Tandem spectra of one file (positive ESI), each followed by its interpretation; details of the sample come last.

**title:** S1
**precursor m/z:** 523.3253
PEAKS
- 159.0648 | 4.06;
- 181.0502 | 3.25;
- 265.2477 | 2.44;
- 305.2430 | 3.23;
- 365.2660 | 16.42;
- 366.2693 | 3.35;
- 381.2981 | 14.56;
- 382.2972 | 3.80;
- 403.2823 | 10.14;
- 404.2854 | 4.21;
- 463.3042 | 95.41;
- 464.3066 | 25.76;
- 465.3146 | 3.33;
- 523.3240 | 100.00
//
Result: [M+Na]+ of C27H48O8; a weak lead is 2,3-diacetyloxypropyl 12-acetyloxyoctadecanoate, CCCCCCC(CCCCCCCCCCC(=O)OCC(COC(C)=O)OC(C)=O)OC(C)=O or something close to it. RT = 9.2 min.
Chance of each structure for C27H48O8 [M+Na]+: 0.37 2,3-diacetyloxypropyl 12-acetyloxyoctadecanoate, CCCCCCC(CCCCCCCCCCC(=O)OCC(COC(C)=O)OC(C)=O)OC(C)=O; 0.07 1,3-diacetyloxypropan-2-yl 12-acetyloxyoctadecanoate, CCCCCCC(CCCCCCCCCCC(=O)OC(COC(C)=O)COC(C)=O)OC(C)=O; 0.06 CCCCCCCC(CCCCCCCCCC(=O)OCC(COC(C)=O)OC(C)=O)OC(C)=O; 0.03 2,3-diacetyloxypropyl 3-acetyloxyoctadecanoate, CCCCCCCCCCCCCCCC(CC(=O)OCC(COC(C)=O)OC(C)=O)OC(C)=O; 0.47 something else
Peaks: 523.3240 C27H48NaO8+ precursor; 463.3042 C25H44NaO6+ loss of C2H4O2; 403.2823 C23H40NaO4+ loss of C4H8O4; 381.2981 C21H42NaO4+ loss of C6H6O4; 365.2660 C20H38NaO4+ loss of C7H10O4; 159.0648 C7H11O4+

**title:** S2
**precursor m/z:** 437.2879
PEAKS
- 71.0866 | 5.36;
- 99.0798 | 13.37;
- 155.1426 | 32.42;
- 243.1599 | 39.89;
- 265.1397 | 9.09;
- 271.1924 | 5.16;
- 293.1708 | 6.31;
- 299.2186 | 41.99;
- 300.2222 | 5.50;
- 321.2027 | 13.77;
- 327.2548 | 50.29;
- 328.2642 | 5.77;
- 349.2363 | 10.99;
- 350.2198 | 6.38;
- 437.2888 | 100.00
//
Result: The ion is C23H42NaO6+. RT = 9.4 min

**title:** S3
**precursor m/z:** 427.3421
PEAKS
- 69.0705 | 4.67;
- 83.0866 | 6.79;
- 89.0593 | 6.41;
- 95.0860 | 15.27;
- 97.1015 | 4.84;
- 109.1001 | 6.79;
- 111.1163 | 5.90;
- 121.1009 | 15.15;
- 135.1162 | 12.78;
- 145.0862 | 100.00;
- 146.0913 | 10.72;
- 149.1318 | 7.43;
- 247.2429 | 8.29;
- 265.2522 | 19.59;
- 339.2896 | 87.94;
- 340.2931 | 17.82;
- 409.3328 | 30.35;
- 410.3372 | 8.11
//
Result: Ion formula probably C25H47O5+. RT = 9.6 min.
Peaks: 409.3328 C25H45O4+ loss of H2O; 339.2896 C21H39O3+ loss of C4H8O2; 265.2522 C18H33O+ loss of C7H14O4; 247.2429 C18H31+ loss of C7H16O5; 149.1318 C11H17+; 145.0862 C7H13O3+; 135.1162 C10H15+; 121.1009 C9H13+; 111.1163 C8H15+; 97.1015 C7H13+; 95.0860 C7H11+; 83.0866 C6H11+; 69.0705 C5H9+

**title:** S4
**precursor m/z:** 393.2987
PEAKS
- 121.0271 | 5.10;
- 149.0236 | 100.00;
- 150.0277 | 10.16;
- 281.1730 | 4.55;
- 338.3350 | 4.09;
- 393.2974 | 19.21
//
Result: C22H42NaO4+; most likely C22H42O4 as [M+Na]+. No structure assigned. RT = 9.7 min

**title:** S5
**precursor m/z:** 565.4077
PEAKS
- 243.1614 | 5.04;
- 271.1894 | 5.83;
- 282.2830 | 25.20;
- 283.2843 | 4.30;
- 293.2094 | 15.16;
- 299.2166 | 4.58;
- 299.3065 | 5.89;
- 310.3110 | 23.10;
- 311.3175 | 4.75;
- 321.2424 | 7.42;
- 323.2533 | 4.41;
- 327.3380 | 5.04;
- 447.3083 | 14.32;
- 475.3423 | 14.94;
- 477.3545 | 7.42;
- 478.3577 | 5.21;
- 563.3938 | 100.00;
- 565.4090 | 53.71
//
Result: Formula: undetermined. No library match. RT = 9.8 min

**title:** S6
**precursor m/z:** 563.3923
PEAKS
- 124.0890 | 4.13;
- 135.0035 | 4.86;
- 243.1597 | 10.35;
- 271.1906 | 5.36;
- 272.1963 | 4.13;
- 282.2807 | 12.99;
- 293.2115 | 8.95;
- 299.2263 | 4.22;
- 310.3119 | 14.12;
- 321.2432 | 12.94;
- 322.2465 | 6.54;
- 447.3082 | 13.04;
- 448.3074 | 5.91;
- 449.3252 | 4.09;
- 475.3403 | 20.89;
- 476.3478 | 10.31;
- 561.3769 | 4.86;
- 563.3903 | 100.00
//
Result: Ion formula probably C31H56NaO7+. Another ion of the same compound would help confirm this. RT = 9.9 min.
Peaks: 563.3903 C31H56NaO7+ precursor; 475.3403 C27H48NaO5+ loss of C4H8O2; 449.3252 C25H46NaO5+ loss of C6H10O2; 447.3082 C25H44NaO5+ loss of C6H12O2; 321.2432 C20H33O3+; 293.2115 C18H29O3+; 271.1906 C15H27O4+; 243.1597 C13H23O4+

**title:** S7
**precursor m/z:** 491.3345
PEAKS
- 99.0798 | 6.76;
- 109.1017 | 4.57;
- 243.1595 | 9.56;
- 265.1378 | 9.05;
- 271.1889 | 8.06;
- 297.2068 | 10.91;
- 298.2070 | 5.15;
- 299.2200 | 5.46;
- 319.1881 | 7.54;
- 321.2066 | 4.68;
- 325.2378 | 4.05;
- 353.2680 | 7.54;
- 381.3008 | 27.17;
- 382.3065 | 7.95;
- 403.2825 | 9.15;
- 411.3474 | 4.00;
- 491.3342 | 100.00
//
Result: Ion formula probably C27H48NaO6+. RT = 10.0 min.
Peaks: 491.3342 C27H48NaO6+ precursor; 411.3474 C25H47O4+ loss of C2HNaO2; 403.2825 C23H40NaO4+ loss of C4H8O2; 381.3008 C23H41O4+ loss of C4H7NaO2; 353.2680 C19H38NaO4+ loss of C8H10O2; 325.2378 C19H33O4+ loss of C8H15NaO2; 321.2066 C19H29O4+ loss of C8H19NaO2; 319.1881 C17H28NaO4+ loss of C10H20O2; 299.2200 C15H32NaO4+ loss of C12H16O2; 297.2068 C17H29O4+ loss of C10H19NaO2; 271.1889 C13H28NaO4+; 243.1595 C13H23O4+; 109.1017 C8H13+; 99.0798 C6H11O+

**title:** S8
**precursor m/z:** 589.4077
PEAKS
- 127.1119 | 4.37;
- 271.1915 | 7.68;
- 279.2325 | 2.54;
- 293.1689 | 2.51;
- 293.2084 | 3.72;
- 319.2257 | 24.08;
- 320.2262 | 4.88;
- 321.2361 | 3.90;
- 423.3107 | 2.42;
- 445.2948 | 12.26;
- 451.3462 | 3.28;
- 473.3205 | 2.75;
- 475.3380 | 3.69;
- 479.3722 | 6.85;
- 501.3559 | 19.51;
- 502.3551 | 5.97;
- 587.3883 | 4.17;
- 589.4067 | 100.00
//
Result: Ion formula probably C33H58NaO7+. RT = 10.0 min.
Peaks: 589.4067 C33H58NaO7+ precursor; 501.3559 C29H50NaO5+ loss of C4H8O2; 479.3722 C27H52NaO5+ loss of C6H6O2; 423.3107 C25H43O5+ loss of C8H15NaO2; 319.2257 C18H32NaO3+; 293.2084 C16H30NaO3+; 279.2325 C18H31O2+; 271.1915 C15H27O4+; 127.1119 C8H15O+

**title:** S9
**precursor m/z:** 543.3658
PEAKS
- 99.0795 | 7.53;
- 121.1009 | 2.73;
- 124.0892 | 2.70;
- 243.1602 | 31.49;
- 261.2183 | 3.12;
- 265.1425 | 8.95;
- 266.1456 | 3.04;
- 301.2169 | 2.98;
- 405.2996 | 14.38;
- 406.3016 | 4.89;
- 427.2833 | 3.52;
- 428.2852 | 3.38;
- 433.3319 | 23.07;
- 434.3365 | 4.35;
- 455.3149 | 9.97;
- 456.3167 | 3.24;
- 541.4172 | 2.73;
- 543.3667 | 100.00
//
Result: Ion formula probably C31H52NaO6+. RT = 10.2 min.
Peaks: 543.3667 C31H52NaO6+ precursor; 433.3319 C27H45O4+ loss of C4H7NaO2; 427.2833 C25H40NaO4+ loss of C6H12O2; 301.2169 C20H29O2+; 265.1425 C13H22NaO4+; 243.1602 C13H23O4+; 121.1009 C9H13+

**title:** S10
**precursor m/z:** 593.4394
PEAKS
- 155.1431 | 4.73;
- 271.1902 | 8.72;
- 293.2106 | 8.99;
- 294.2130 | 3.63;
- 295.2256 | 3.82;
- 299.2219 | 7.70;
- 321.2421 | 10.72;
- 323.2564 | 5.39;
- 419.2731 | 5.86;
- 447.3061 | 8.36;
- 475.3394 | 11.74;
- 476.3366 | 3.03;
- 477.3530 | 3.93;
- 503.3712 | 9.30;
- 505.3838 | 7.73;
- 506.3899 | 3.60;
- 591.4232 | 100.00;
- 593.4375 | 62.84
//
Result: Ion formula probably C33H62NaO7+. RT = 10.2 min

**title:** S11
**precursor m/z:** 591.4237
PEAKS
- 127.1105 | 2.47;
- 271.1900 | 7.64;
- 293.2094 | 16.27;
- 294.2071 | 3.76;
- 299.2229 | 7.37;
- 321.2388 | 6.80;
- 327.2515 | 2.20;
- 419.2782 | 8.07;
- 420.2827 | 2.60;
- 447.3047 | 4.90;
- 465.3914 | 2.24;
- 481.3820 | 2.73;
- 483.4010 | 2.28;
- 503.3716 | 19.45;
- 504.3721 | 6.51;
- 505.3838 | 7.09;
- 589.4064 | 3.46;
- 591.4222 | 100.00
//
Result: C33H60NaO7+; most likely C33H60O7 as [M+Na]+. No structure assigned. RT = 10.3 min.
Peaks: 591.4222 C33H60NaO7+ precursor; 503.3716 C29H52NaO5+ loss of C4H8O2; 465.3914 C27H54NaO4+ loss of C6H6O3; 419.2782 C23H40NaO5+ loss of C10H20O2; 327.2515 C17H36NaO4+; 299.2229 C17H31O4+; 293.2094 C16H30NaO3+; 271.1900 C15H27O4+

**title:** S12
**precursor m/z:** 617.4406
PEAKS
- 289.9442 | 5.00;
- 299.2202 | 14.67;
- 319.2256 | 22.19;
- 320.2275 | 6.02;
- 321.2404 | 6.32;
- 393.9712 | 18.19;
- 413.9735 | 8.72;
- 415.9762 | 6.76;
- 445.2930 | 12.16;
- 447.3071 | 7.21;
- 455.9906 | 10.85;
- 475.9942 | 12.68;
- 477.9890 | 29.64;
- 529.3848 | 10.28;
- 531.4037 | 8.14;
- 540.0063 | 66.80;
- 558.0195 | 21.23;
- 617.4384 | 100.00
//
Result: Ion formula probably C35H62NaO7+. Much of the strong signal is not assigned to this ion. RT = 10.4 min

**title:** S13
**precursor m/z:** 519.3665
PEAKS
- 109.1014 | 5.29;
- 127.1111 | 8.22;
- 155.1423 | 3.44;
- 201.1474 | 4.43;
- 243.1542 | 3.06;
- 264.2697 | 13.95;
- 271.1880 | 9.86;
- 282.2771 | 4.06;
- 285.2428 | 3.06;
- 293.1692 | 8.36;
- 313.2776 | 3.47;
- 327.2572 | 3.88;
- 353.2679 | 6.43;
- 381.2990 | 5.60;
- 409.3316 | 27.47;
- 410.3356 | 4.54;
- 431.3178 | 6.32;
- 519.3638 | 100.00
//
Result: Ion formula probably C29H52NaO6+. RT = 10.4 min.
Peaks: 519.3638 C29H52NaO6+ precursor; 409.3316 C25H45O4+ loss of C4H7NaO2; 381.2990 C21H42NaO4+ loss of C8H10O2; 353.2679 C19H38NaO4+ loss of C10H14O2; 285.2428 C17H33O3+; 271.1880 C13H28NaO4+; 155.1423 C10H19O+; 127.1111 C8H15O+; 109.1014 C8H13+

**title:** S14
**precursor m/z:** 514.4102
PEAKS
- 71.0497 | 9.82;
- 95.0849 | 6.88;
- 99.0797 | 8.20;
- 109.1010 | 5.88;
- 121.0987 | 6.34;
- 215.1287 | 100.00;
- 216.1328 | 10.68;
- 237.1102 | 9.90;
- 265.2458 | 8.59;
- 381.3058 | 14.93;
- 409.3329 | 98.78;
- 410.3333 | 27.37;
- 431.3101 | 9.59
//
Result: Ion formula probably C29H56NO6+. RT = 10.5 min.
Peaks: 409.3329 C25H45O4+ loss of C4H11NO2; 215.1287 C11H19O4+; 109.1010 C8H13+; 99.0797 C6H11O+; 95.0849 C7H11+; 71.0497 C4H7O+

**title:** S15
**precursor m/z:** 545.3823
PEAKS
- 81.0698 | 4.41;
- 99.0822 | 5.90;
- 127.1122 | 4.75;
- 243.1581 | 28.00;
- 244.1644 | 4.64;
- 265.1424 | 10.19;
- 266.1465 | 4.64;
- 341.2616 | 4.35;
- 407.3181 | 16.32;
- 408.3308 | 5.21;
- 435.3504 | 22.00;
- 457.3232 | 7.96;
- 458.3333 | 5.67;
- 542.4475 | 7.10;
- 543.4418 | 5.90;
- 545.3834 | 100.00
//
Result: Small ions: 127.1122 C8H15O+, 81.0698 C6H9+. Formula: undetermined. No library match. RT = 10.5 min

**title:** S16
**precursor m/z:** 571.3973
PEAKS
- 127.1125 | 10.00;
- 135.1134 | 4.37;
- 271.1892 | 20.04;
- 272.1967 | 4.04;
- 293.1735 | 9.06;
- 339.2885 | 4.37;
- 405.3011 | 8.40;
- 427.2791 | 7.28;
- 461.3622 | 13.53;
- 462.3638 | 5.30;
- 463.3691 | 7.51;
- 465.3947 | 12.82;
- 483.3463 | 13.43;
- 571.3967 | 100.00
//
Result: Ion formula probably C33H56NaO6+. RT = 10.6 min.
Peaks: 571.3967 C33H56NaO6+ precursor; 465.3947 C29H53O4+ loss of C4H3NaO2; 405.3011 C25H41O4+ loss of C8H15NaO2; 339.2885 C19H40NaO3+; 293.1735 C15H26NaO4+; 271.1892 C13H28NaO4+; 127.1125 C8H15O+

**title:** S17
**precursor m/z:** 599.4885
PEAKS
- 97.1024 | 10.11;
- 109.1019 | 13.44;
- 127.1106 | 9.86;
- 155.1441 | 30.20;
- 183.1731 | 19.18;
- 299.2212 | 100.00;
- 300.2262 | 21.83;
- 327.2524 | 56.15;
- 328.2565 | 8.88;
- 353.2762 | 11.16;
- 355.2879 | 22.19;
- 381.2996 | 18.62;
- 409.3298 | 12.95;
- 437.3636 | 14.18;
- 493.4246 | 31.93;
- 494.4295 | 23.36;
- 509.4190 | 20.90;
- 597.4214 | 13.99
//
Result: Small ions: 109.1019 C8H13+. Formula: undetermined. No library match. RT = 10.7 min

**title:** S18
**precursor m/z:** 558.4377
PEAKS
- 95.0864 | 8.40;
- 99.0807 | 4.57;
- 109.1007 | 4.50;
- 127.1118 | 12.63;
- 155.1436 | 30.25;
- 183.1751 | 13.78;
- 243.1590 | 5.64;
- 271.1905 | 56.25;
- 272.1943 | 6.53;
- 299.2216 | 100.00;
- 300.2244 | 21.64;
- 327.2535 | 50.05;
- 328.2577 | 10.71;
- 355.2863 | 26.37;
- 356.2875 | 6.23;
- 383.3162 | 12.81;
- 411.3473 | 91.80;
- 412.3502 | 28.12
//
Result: Ion formula probably C31H60NO7+. RT = 10.8 min.
Peaks: 411.3473 C25H47O4+ loss of C6H13NO3; 383.3162 C23H43O4+ loss of C8H17NO3; 327.2535 C19H35O4+; 299.2216 C17H31O4+; 271.1905 C15H27O4+; 243.1590 C13H23O4+; 183.1751 C12H23O+; 155.1436 C10H19O+; 127.1118 C8H15O+; 109.1007 C8H13+; 99.0807 C6H11O+; 95.0864 C7H11+

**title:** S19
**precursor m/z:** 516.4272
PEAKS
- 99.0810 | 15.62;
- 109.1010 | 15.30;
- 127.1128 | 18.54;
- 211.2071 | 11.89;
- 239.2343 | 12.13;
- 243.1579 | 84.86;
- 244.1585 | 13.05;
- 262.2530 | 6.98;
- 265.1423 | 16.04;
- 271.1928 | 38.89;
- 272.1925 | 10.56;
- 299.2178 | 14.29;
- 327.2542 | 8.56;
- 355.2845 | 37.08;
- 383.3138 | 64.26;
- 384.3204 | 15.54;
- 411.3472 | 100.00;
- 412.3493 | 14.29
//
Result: The ion is C29H58NO6+. Another ion of the same compound would help confirm this. RT = 10.8 min

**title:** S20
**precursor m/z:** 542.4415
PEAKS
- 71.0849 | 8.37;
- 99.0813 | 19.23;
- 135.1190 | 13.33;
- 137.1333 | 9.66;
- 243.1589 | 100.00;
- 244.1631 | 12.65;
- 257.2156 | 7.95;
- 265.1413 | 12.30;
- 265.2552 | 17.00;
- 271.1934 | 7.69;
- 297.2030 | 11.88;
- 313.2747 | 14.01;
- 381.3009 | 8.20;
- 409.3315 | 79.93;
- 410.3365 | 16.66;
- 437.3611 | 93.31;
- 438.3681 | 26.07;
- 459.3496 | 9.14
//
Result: Ion formula probably C31H60NO6+. RT = 10.8 min.
Peaks: 409.3315 C25H45O4+ loss of C6H15NO2; 381.3009 C23H41O4+ loss of C8H19NO2; 313.2747 C19H37O3+; 243.1589 C13H23O4+; 137.1333 C10H17+; 99.0813 C6H11O+; 71.0849 C5H11+

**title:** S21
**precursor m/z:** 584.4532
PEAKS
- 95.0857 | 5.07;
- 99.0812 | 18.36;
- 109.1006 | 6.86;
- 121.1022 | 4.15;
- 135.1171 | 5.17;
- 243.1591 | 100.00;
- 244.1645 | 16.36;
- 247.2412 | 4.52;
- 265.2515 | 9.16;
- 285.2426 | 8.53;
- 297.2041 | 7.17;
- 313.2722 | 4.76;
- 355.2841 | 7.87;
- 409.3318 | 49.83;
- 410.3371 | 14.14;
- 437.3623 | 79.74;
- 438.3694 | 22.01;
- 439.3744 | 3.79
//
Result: Small ions: 135.1171 C10H15+, 95.0857 C7H11+. Formula: undetermined. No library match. RT = 10.8 min

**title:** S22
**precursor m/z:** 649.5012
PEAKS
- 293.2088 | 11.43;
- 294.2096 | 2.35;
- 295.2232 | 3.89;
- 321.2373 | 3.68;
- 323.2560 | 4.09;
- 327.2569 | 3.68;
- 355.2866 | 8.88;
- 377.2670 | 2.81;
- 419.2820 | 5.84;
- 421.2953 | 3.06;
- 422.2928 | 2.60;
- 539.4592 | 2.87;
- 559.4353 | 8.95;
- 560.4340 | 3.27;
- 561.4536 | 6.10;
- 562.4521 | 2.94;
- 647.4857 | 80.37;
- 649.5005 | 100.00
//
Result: Ion formula probably C37H70NaO7+. Another ion of the same compound would help confirm this. RT = 11.1 min

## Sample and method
Source given for the study: food metagenome
Mass spectrometer: maXis
Preparation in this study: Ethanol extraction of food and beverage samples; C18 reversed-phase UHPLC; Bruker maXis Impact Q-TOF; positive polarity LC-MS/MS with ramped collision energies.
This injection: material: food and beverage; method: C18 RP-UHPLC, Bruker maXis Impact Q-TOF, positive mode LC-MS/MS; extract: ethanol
Data set: Global Foodomics dataset 3500
